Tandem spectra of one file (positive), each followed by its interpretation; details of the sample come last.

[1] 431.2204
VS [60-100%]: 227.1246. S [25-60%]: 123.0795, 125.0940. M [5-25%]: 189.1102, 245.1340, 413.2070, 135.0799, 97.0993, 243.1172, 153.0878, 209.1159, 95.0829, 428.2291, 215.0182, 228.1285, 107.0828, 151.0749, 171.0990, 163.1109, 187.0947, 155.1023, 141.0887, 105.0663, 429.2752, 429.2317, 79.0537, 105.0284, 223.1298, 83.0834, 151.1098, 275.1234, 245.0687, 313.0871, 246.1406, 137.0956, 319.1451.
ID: Tentative composition C23H31N2O6+. This ion alone may not settle the call. Retention time: 4.6 min.

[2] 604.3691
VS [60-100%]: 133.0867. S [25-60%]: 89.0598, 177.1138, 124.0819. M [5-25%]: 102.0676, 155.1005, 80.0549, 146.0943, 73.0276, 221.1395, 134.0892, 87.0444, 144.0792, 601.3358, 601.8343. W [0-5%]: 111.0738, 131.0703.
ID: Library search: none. Formula: undetermined. Low-mass fragments fit 89.0598 C4H9O2+, 87.0444 C4H7O2+, 73.0276 C3H5O2+. Often a marker: 89.0598 (polyethylene glycol unit); isomers are possible. Retention time: 4.1 min.

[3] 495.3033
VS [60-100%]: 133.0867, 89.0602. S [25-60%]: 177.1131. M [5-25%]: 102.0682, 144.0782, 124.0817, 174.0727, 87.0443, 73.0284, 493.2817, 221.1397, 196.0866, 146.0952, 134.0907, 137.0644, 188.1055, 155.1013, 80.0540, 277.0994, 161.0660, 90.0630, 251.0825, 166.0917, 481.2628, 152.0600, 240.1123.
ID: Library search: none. Formula: undetermined. Low-mass fragments fit 89.0602 C4H9O2+, 87.0443 C4H7O2+, 73.0284 C3H5O2+. Often a marker: 89.0602 (polyethylene glycol unit); isomers are possible. Retention time: 4.3 min.

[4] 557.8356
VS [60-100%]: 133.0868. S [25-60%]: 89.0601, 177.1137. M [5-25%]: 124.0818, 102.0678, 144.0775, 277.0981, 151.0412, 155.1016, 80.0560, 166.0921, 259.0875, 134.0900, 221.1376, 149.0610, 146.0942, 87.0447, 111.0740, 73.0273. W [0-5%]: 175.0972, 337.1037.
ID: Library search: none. Formula: undetermined. Low-mass fragments fit 89.0601 C4H9O2+, 87.0447 C4H7O2+. Often a marker: 89.0601 (polyethylene glycol unit); isomers are possible. Retention time: 4.0 min.

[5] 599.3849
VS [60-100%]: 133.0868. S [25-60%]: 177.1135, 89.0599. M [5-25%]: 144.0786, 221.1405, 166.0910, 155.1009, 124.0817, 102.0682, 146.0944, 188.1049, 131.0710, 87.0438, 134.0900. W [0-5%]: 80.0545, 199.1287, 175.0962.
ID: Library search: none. Formula: undetermined. Low-mass fragments fit 89.0599 C4H9O2+, 87.0438 C4H7O2+. Often a marker: 89.0599 (polyethylene glycol unit); isomers are possible. Retention time: 4.1 min.

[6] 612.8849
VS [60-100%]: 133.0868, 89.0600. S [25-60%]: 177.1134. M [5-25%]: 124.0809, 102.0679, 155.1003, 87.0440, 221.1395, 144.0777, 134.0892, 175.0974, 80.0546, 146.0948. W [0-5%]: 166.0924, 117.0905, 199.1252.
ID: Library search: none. Formula: undetermined. Low-mass fragments fit 89.0600 C4H9O2+, 87.0440 C4H7O2+. Often a marker: 89.0600 (polyethylene glycol unit); isomers are possible. Retention time: 4.1 min.

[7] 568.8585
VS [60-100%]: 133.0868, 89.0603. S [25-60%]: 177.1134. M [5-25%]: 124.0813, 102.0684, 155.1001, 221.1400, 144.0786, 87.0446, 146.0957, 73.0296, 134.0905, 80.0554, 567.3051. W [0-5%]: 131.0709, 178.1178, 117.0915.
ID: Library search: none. Formula: undetermined. Low-mass fragments fit 89.0603 C4H9O2+, 87.0446 C4H7O2+, 73.0296 C3H5O2+. Often a marker: 89.0603 (polyethylene glycol unit); isomers are possible. Retention time: 4.0 min.

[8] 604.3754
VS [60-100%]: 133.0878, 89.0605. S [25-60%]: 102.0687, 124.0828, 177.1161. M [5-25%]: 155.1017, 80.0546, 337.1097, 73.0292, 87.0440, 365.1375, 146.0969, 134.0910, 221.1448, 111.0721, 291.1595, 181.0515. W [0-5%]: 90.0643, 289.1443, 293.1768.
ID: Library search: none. Formula: undetermined. Low-mass fragments fit 146.0969 C10H12N+, 89.0605 C4H9O2+, 87.0440 C4H7O2+, 73.0292 C3H5O2+. Often a marker: 89.0605 (polyethylene glycol unit); isomers are possible. Retention time: 4.1 min.

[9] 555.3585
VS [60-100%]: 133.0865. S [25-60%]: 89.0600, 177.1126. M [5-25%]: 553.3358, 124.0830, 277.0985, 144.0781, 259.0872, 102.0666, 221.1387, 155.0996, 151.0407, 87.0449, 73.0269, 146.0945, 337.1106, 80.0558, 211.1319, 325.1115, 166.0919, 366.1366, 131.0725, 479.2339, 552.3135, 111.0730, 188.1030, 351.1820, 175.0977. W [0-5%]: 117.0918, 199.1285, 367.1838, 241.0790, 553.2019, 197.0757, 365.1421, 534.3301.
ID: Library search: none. Formula: undetermined. Low-mass fragments fit 89.0600 C4H9O2+, 87.0449 C4H7O2+. Often a marker: 89.0600 (polyethylene glycol unit); isomers are possible. Retention time: 4.0 min.

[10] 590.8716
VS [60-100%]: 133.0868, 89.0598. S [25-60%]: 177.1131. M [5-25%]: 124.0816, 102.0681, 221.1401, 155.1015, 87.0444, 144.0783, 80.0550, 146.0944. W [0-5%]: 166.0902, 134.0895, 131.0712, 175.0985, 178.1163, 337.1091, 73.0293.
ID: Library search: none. Formula: undetermined. Low-mass fragments fit 89.0598 C4H9O2+, 87.0444 C4H7O2+. Often a marker: 89.0598 (polyethylene glycol unit); isomers are possible. Retention time: 4.1 min.

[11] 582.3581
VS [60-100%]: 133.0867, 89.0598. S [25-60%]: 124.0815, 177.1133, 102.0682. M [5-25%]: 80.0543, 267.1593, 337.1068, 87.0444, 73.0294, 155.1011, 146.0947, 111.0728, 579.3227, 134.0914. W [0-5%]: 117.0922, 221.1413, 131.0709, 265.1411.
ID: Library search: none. Formula: undetermined. Low-mass fragments fit 89.0598 C4H9O2+, 87.0444 C4H7O2+, 73.0294 C3H5O2+. Often a marker: 89.0598 (polyethylene glycol unit); isomers are possible. Retention time: 4.1 min.

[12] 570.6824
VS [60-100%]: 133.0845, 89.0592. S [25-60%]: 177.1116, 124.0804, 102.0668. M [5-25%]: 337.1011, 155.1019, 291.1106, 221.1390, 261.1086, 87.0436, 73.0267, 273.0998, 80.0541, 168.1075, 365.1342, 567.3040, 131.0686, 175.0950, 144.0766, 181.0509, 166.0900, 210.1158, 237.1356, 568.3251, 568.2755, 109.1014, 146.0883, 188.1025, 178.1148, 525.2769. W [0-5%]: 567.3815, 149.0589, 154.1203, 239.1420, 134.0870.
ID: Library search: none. Formula: undetermined. Low-mass fragments fit 144.0766 C5H10N3O2+, 109.1014 C8H13+, 89.0592 C4H9O2+, 87.0436 C4H7O2+. Often a marker: 89.0592 (polyethylene glycol unit); isomers are possible. Retention time: 4.4 min.

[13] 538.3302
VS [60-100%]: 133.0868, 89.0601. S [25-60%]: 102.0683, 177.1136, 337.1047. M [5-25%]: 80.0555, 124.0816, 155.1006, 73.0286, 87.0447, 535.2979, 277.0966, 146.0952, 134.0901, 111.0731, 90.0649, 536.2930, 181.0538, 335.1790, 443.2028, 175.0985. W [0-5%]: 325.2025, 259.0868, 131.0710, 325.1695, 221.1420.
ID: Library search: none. Formula: undetermined. Low-mass fragments fit 89.0601 C4H9O2+, 87.0447 C4H7O2+, 73.0286 C3H5O2+. Often a marker: 89.0601 (polyethylene glycol unit); isomers are possible. Retention time: 4.0 min.

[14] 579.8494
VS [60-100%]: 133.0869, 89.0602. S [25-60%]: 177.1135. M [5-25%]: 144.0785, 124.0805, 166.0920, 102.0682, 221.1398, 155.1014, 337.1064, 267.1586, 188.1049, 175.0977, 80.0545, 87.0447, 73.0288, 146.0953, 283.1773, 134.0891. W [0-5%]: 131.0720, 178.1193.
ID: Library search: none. Formula: undetermined. Low-mass fragments fit 89.0602 C4H9O2+, 87.0447 C4H7O2+, 73.0288 C3H5O2+. Often a marker: 89.0602 (polyethylene glycol unit); isomers are possible. Retention time: 4.0 min.

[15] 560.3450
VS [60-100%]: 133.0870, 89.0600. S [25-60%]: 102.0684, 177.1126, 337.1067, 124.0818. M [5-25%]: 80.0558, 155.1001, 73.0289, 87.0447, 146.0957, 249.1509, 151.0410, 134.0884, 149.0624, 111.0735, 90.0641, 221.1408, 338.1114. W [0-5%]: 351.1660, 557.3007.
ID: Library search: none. Formula: undetermined. Low-mass fragments fit 89.0600 C4H9O2+, 87.0447 C4H7O2+, 73.0289 C3H5O2+. Often a marker: 89.0600 (polyethylene glycol unit); isomers are possible. Retention time: 4.0 min.

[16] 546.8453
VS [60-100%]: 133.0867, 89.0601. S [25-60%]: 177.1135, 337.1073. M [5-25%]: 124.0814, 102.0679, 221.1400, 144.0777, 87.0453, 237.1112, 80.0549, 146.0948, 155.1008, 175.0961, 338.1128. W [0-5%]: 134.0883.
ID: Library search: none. Formula: undetermined. Low-mass fragments fit 89.0601 C4H9O2+, 87.0453 C4H7O2+. Often a marker: 89.0601 (polyethylene glycol unit); isomers are possible. Retention time: 4.0 min.

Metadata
Sample origin: Homo sapiens
Mass spectrometer: maXis
Preparation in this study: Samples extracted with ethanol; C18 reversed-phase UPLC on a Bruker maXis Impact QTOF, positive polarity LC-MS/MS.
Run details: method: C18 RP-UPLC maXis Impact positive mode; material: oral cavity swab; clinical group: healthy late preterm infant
